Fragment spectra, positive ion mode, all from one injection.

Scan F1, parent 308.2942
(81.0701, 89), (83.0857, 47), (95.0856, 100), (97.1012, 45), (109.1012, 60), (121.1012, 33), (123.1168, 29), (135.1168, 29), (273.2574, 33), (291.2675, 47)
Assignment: C20H38NO+; most likely C20H37NO as [M+H]+. No structure assigned. (p = 0.89). Retention 6.3 min.
Peak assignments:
  81.0701 = C6H9+
  83.0857 = C6H11+
  95.0856 = C7H11+
  97.1012 = C7H13+
  109.1012 = C8H13+
  273.2574 = C20H33+ (H2O + NH3 lost)
  291.2675 = C20H35O+ (NH3 lost)

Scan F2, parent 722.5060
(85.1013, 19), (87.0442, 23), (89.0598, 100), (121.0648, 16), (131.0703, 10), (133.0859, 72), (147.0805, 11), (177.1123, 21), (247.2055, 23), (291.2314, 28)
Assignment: Tentatively CCCCCCCCCc1ccc(OCCOCCOCCOCCOCCOCCOCCOCCOCCOCCOCCO)cc1 or a related isomer (C37H68O12, [M+NH4]+). Class: Phenol ethers. (p = 0.52). Retention 6.3 min.
Peak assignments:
  85.1013 = C6H13+
  87.0442 = C4H7O2+
  89.0598 = C4H9O2+
  121.0648 = C8H9O+
  131.0703 = C6H11O3+
  133.0859 = C6H13O3+
  147.0805 = C10H11O+
  177.1123 = C8H17O4+
  247.2055 = C17H27O+
  291.2314 = C19H31O2+
Candidates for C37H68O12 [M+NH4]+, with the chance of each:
  CCCCCCCCCc1ccc(OCCOCCOCCOCCOCCOCCOCCOCCOCCOCCOCCO)cc1 0.34
  CCCCCCC(C)(C)c1ccc(OCCOCCOCCOCCOCCOCCOCCOCCOCCOCCOCCO)cc1 0.09
  CCC(C)CCC(CC)c1ccc(OCCOCCOCCOCCOCCOCCOCCOCCOCCOCCOCCO)cc1 0.04
  other 0.53

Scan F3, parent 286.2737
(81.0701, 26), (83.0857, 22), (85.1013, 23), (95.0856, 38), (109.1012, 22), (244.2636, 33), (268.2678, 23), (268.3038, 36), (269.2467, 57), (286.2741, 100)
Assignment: C17H36NO2+; most likely C17H35NO2 as [M+H]+. No structure assigned. (p = 0.86). Retention 6.3 min.
Peak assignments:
  81.0701 = C6H9+
  83.0857 = C6H11+
  85.1013 = C6H13+
  95.0856 = C7H11+
  109.1012 = C8H13+
  244.2636 = C15H34NO+ (C2H2O lost)
  269.2467 = C17H33O2+ (NH3 lost)
  286.2741 = C17H36NO2+ precursor

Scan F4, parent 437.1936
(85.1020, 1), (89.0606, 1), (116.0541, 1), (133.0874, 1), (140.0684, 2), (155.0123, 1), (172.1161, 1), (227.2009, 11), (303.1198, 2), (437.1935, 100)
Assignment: Ion formula C24H30NaO6+; adduct and structure open. This scan alone may not settle the call. Retention 6.3 min.

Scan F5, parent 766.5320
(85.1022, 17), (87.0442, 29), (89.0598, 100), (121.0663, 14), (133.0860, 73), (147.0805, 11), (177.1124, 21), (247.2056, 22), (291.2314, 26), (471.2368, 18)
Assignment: Tentatively CCCCCCCCCc1ccc(OCCOCCOCCOCCOCCOCCOCCOCCOCCOCCOCCOCCO)cc1 or a related isomer (C39H72O13, [M+NH4]+). (p = 0.52). Retention 6.3 min.
Peak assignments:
  85.1022 = C6H13+
  87.0442 = C4H7O2+
  89.0598 = C4H9O2+
  133.0860 = C6H13O3+
  147.0805 = C10H11O+
  177.1124 = C8H17O4+
  247.2056 = C17H27O+
  291.2314 = C19H31O2+
Candidates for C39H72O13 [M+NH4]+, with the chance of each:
  CCCCCCCCCc1ccc(OCCOCCOCCOCCOCCOCCOCCOCCOCCOCCOCCOCCO)cc1 0.33
  CCCCCCC(C)(C)c1ccc(OCCOCCOCCOCCOCCOCCOCCOCCOCCOCCOCCOCCO)cc1 0.04
  other 0.63

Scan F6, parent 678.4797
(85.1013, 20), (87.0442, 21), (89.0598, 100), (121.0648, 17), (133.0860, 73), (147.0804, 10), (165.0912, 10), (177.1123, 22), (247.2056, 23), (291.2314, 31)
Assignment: Tentatively CCCCCCCCCc1ccc(OCCOCCOCCOCCOCCOCCOCCOCCOCCOCCO)cc1 or a related isomer (C35H64O11, [M+NH4]+). Class: Phenol ethers. (p = 0.52). Retention 6.3 min.
Peak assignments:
  85.1013 = C6H13+
  87.0442 = C4H7O2+
  89.0598 = C4H9O2+
  121.0648 = C8H9O+
  133.0860 = C6H13O3+
  147.0804 = C10H11O+
  165.0912 = C10H13O2+
  177.1123 = C8H17O4+
  247.2056 = C17H27O+
  291.2314 = C19H31O2+
Candidates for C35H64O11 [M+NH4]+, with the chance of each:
  CCCCCCCCCc1ccc(OCCOCCOCCOCCOCCOCCOCCOCCOCCOCCO)cc1 0.18
  CCCCCCC(C)(C)c1ccc(OCCOCCOCCOCCOCCOCCOCCOCCOCCOCCO)cc1 0.14
  CC(C)CC(C)CC(C)c1ccc(OCCOCCOCCOCCOCCOCCOCCOCCOCCOCCO)cc1 0.06
  other 0.62

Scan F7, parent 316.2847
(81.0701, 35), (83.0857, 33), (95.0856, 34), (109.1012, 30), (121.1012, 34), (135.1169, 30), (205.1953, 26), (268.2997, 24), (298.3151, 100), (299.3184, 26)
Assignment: Fragments with one fitting formula: 109.1012 C8H13+, 95.0856 C7H11+, 83.0857 C6H11+, 81.0701 C6H9+. Retention 6.3 min.

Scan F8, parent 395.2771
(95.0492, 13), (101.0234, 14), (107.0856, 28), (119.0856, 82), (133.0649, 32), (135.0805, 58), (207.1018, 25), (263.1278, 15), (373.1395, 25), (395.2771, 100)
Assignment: Ion formula probably C21H40NaO5+. Another ion of the same compound would help confirm this. (p = 0.69). Retention 6.4 min.
Peak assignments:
  95.0492 = C6H7O+
  101.0234 = C4H5O3+
  107.0856 = C8H11+
  119.0856 = C9H11+
  133.0649 = C9H9O+
  135.0805 = C9H11O+
  395.2771 = C21H40NaO5+ precursor

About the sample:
Listed for the study as a whole: Homo sapiens, Propionibacterium acnes
Acquired on: Q Exactive
Study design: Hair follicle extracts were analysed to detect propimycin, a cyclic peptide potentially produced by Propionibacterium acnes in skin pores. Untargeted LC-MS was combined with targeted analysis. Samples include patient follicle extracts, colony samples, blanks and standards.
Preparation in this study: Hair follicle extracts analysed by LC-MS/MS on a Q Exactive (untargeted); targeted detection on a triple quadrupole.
Study: hair follicles propimycin detection
